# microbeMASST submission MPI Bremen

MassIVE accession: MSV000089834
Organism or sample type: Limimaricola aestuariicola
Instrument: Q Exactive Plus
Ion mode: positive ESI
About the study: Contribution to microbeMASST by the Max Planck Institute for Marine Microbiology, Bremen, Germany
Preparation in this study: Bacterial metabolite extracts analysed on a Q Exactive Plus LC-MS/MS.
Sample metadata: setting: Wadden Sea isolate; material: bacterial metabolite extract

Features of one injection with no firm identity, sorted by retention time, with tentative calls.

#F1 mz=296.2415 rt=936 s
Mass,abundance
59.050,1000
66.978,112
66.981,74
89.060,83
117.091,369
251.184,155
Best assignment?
Best ion formula, uncertain: C14H34NO5+. (p = 0.71).
Possible structures for C14H30O5 [M+NH4]+ (probability): CCOCC(C)OCC(C)OCC(C)OCC(C)O 27%; 2-[2-[2-(2-ethoxypropoxy)propoxy]propoxy]propan-1-ol, CCOC(C)COC(C)COC(C)COC(C)CO 8%; CCOCCCOCCCOCCCOCCCO (in silico) 3%; something else 62%
Assigned peaks: 59.050: C3H7O+; 89.060: C4H9O2+; 117.091: C6H13O2+

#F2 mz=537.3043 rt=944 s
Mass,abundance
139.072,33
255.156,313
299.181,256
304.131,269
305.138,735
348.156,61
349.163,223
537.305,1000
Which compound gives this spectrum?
Best ion formula, uncertain: C24H50NaO9S+. This ion alone may not settle the call. (p = 0.72).
Assigned peaks: 139.072: C6H12NaO2+; 255.156: C12H24NaO4+; 299.181: C14H28NaO5+; 305.138: C12H26NaO5S+; 537.305: precursor

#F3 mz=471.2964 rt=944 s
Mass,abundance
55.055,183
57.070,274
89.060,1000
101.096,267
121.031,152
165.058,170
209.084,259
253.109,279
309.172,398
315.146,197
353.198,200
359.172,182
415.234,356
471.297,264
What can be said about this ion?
By mass alone: 101.096 C6H13O+, 89.060 C4H9O2+, 57.070 C4H9+, 55.055 C4H7+. Possible markers: 89.060 (polyethylene glycol unit). No formula scored well. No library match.

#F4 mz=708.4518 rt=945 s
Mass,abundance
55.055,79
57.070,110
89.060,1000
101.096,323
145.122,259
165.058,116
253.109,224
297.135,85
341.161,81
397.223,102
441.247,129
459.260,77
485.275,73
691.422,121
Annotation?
Best ion formula, uncertain: C32H70NO13S+. A better scan would help confirm this. (p = 0.73).
Assigned peaks: 55.055: C4H7+; 57.070: C4H9+; 89.060: C4H9O2+; 101.096: C6H13O+; 145.122: C8H17O2+; 165.058: C6H13O3S+; 253.109: C10H21O5S+; 341.161: C14H29O7S+; 459.260: C20H43O9S+

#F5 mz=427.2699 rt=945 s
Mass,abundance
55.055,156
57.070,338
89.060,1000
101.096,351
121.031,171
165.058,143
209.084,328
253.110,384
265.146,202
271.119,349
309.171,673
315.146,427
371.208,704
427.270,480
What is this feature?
Ion C20H43O7S+, likely [M+H]+ of C20H42O7S; structure open. Class: Organooxygen compounds. (p = 0.81).
Possible structures for C20H42O7S [M+H]+ (probability): CCCCOCCOCCOCCS(=O)CCOCCOCCOCCCC (in silico) 11%; something else 89%
Assigned peaks: 55.055: C4H7+; 57.070: C4H9+; 89.060: C4H9O2+; 101.096: C6H13O+; 121.031: C4H9O2S+; 165.058: C6H13O3S+; 209.084: C8H17O4S+; 253.110: C10H21O5S+; 265.146: C12H25O4S+; 309.171: C14H29O5S+; 315.146: C12H27O7S+; 371.208: C16H35O7S+ (loss of C4H8); 427.270: precursor

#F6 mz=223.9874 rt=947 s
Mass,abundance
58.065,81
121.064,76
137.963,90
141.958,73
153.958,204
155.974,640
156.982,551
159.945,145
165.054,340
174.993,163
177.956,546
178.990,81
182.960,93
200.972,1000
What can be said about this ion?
Reads as inorganic or metal-containing ion. (p = 0.80)

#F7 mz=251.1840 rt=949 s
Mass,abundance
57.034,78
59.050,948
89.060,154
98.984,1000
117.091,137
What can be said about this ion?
The ion is C12H27O5+. Class: Organooxygen compounds. (p = 0.96).
Assigned peaks: 57.034: C3H5O+; 59.050: C3H7O+; 89.060: C4H9O2+; 117.091: C6H13O2+

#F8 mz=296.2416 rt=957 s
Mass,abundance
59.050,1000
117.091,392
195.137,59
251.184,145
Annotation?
Ion C14H34NO5+, likely [M+NH4]+ of C14H30O5; structure open. (p = 0.71).
Possible structures for C14H30O5 [M+NH4]+ (probability): CCOCC(C)OCC(C)OCC(C)OCC(C)O 27%; 2-[2-[2-(2-ethoxypropoxy)propoxy]propoxy]propan-1-ol, CCOC(C)COC(C)COC(C)COC(C)CO 8%; CCOCCCOCCCOCCCOCCCO (in silico) 3%; something else 62%
Assigned peaks: 59.050: C3H7O+; 117.091: C6H13O2+; 251.184: C12H27O5+ (loss of C2H7N)
